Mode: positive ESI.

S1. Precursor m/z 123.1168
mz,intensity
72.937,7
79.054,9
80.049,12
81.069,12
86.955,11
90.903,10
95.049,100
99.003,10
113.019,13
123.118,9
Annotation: Ion formula probably C9H15+. Elutes at 94 s.

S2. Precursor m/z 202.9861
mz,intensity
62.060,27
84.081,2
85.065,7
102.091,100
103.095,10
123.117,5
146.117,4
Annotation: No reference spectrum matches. No formula scored well. Elutes at 94 s.

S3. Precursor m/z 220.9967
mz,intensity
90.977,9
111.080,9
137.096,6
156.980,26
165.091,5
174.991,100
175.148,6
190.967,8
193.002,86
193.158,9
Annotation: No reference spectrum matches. No formula scored well. Mass differences fit CO to 193.002, CH2O2 to 174.991, CH2O2 + H2O to 156.980. Elutes at 94 s.

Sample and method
Organism: Mus musculus
Mass spectrometer: Q Exactive HF
Study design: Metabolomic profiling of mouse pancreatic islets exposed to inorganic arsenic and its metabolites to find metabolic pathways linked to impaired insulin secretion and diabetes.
Material: pancreatic islets
Dataset: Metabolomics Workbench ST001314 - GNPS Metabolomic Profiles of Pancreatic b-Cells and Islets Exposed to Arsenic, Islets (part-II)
